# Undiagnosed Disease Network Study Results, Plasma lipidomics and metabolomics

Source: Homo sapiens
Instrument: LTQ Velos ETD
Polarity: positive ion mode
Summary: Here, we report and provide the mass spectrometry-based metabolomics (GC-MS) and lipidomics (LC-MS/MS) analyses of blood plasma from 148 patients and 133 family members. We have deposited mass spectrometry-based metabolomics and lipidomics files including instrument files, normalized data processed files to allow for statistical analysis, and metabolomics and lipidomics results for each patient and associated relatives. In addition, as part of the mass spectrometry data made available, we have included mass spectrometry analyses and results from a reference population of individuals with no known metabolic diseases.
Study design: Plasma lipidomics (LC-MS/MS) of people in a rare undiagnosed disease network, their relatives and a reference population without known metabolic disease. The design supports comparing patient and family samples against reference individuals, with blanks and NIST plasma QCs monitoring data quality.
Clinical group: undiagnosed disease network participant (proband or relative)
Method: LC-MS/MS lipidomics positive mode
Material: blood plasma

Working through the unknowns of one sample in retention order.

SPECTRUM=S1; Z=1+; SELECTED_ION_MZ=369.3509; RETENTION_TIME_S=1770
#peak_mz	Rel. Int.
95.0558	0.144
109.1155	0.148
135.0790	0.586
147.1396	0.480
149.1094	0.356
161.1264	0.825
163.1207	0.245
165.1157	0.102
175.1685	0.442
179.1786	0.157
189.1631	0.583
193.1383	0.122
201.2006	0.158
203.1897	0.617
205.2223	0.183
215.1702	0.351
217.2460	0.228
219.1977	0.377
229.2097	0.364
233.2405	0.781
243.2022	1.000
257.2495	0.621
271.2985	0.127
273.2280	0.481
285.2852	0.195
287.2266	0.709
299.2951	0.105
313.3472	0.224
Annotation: Ion formula probably C27H45+. A better scan would help confirm this. Some main peaks are unassigned, so the spectrum may be mixed.

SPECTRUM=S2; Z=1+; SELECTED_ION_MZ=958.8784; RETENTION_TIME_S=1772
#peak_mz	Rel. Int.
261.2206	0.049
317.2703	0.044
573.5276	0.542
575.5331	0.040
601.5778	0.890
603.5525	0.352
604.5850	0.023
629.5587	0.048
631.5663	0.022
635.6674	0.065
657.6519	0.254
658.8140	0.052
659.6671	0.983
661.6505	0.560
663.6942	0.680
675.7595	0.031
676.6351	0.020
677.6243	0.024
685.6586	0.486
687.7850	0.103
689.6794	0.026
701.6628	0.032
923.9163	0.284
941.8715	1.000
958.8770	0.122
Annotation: Ion formula probably C61H116NO6+. Likely class: Glycerolipids. Confidence 0.82.
Annotated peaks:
- m/z 261.2206 C18H29O+
- m/z 601.5778 C37H77O5+
- m/z 635.6674 C43H87O2+
- m/z 657.6519 C45H85O2+
- m/z 659.6671 C45H87O2+
- m/z 661.6505 C44H85O3+
- m/z 958.8770 C61H116NO6+ (precursor)

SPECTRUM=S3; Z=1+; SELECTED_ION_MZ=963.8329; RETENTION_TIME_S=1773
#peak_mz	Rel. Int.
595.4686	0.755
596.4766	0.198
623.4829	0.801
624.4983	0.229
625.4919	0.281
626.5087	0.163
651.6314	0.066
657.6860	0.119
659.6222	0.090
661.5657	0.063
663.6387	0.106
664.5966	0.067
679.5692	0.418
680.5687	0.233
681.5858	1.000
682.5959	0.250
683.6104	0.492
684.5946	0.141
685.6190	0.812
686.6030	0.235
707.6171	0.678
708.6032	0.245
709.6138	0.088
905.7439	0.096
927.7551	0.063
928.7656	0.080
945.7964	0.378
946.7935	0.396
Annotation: Ion formula C61H112NaO6+; adduct and structure open. A better scan would help confirm this.

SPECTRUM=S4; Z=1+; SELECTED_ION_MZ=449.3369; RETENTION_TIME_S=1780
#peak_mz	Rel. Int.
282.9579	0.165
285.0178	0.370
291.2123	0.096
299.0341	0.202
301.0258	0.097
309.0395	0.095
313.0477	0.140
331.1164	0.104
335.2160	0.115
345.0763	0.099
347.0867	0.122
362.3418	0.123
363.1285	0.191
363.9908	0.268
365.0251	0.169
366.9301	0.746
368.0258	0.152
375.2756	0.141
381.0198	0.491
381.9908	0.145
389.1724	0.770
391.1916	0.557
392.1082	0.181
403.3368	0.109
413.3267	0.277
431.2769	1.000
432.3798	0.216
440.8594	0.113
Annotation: Ion formula probably C26H45N2O4+. A better scan would help confirm this. Some main peaks are unassigned, so the spectrum may be mixed.

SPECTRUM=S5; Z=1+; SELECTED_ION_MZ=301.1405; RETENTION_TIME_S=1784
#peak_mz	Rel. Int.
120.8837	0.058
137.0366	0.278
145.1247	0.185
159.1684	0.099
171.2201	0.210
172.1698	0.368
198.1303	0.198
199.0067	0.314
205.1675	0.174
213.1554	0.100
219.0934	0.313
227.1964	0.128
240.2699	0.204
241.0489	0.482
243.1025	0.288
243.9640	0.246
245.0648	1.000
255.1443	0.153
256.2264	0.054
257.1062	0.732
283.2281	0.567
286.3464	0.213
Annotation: Ion formula probably C16H22NaO4+. A better scan would help confirm this.

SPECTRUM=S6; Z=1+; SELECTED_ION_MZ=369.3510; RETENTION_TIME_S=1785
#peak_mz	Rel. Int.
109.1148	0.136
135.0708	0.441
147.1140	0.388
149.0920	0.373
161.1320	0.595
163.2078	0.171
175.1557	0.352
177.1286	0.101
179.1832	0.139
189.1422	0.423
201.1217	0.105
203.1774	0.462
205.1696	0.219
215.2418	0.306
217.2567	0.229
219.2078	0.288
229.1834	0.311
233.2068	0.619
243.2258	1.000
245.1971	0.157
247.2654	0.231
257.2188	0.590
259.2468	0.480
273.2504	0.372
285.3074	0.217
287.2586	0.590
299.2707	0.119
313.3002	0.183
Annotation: Ion formula probably C27H45+. A better scan would help confirm this. Some main peaks are unassigned, so the spectrum may be mixed.

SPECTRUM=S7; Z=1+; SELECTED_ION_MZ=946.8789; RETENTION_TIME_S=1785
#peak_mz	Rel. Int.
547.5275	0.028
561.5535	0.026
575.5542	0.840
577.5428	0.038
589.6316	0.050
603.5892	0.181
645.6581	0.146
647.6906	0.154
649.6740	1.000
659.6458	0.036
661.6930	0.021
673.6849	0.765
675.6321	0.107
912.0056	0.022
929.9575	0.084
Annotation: Ion formula probably C60H116NO6+. Likely class: Glycerolipids. Confidence 0.82.
Annotated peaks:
- m/z 673.6849 C46H89O2+

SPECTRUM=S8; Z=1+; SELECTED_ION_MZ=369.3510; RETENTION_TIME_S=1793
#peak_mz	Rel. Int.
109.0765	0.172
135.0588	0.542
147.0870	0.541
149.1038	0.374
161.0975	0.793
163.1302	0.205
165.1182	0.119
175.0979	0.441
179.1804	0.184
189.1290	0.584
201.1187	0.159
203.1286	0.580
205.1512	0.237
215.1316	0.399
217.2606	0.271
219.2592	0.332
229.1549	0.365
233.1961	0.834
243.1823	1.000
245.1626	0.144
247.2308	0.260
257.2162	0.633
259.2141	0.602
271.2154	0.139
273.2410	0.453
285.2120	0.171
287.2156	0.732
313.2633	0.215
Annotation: Ion formula C27H45+; adduct and structure open. A better scan would help confirm this. Some main peaks are unassigned, so the spectrum may be mixed.

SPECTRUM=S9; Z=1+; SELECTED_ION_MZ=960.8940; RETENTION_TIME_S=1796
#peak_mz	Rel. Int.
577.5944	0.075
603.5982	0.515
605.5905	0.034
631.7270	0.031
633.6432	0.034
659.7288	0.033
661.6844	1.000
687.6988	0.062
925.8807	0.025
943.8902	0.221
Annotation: Ion formula probably C61H118NO6+. Confidence 0.64.
Annotated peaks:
- m/z 661.6844 C45H89O2+
- m/z 687.6988 C47H91O2+
- m/z 943.8902 C61H117NO5+•

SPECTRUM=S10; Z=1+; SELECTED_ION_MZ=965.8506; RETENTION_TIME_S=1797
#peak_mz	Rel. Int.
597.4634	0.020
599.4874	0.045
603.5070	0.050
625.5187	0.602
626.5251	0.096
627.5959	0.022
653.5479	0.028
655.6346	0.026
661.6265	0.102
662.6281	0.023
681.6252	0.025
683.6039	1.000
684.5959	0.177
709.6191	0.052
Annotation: Ion formula C61H114NaO6+; adduct and structure open. Another ion of the same compound would help confirm this.

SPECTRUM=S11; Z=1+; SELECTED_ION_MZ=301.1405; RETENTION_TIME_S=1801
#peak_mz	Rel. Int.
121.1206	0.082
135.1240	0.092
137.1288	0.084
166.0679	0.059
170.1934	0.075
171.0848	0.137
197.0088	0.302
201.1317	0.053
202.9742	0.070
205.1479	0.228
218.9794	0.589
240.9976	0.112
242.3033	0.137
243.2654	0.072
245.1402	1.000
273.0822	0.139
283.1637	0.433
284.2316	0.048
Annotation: Ion formula probably C16H22NaO4+. A better scan would help confirm this.

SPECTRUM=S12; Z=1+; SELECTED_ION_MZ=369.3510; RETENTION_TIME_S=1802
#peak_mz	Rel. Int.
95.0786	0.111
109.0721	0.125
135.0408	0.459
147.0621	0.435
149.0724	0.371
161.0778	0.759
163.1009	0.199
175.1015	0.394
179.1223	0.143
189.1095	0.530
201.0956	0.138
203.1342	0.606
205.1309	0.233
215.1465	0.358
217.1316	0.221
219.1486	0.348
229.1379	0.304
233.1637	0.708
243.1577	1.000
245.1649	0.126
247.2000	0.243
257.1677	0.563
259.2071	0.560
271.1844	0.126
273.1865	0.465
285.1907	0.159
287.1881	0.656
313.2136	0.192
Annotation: Ion formula C27H45+; adduct and structure open. A better scan would help confirm this. Some main peaks are unassigned, so the spectrum may be mixed.

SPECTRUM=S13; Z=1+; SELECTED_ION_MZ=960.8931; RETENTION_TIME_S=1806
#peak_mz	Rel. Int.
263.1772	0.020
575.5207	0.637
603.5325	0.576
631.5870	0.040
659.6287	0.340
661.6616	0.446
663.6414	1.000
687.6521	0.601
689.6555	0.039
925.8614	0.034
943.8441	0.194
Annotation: Ion formula probably C61H118NO6+.

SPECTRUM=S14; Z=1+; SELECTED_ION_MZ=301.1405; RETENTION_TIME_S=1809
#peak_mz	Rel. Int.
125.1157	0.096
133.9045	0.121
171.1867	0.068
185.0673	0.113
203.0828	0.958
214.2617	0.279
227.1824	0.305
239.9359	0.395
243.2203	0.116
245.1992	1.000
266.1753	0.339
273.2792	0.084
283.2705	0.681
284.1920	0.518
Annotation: Ion formula probably C16H22NaO4+. A better scan would help confirm this.

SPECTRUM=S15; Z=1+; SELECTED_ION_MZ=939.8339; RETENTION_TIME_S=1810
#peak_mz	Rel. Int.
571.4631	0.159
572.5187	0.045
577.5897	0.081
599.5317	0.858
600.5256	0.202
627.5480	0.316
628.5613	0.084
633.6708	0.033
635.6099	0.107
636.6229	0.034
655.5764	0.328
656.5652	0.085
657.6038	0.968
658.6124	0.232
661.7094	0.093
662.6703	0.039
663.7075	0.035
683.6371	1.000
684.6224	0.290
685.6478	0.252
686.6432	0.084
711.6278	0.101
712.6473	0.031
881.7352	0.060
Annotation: Ion formula probably C61H111O6+. A better scan would help confirm this.

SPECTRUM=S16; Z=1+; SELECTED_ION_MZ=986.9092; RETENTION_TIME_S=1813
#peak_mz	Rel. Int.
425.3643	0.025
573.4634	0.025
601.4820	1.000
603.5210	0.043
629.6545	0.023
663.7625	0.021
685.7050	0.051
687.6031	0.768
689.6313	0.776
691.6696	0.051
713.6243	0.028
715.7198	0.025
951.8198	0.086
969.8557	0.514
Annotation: Ion formula probably C63H120NO6+. A better scan would help confirm this. Some main peaks are unassigned, so the spectrum may be mixed.

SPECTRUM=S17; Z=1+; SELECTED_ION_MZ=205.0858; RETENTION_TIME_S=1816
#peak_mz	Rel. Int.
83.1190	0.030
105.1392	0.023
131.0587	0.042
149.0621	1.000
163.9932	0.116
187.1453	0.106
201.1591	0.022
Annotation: Ion formula probably C12H13O3+. A better scan would help confirm this. Some main peaks are unassigned, so the spectrum may be mixed.

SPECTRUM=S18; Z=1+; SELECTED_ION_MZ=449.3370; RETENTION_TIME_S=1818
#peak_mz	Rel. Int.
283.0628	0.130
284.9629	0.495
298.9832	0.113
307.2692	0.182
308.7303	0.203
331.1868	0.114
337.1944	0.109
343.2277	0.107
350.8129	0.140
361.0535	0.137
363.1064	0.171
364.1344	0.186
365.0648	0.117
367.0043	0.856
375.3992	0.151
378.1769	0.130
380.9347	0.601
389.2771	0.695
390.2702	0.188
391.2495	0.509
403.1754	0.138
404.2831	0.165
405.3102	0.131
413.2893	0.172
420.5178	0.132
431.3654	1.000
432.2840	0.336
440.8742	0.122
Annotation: Ion formula probably C26H45N2O4+. A better scan would help confirm this. Some main peaks are unassigned, so the spectrum may be mixed.

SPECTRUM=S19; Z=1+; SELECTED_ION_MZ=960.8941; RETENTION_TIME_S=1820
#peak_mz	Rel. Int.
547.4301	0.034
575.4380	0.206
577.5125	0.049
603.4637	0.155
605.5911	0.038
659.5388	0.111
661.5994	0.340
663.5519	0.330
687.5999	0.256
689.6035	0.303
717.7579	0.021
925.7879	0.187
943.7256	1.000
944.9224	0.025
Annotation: Ion formula C61H118NO6+; adduct and structure open. Some main peaks are unassigned, so the spectrum may be mixed.
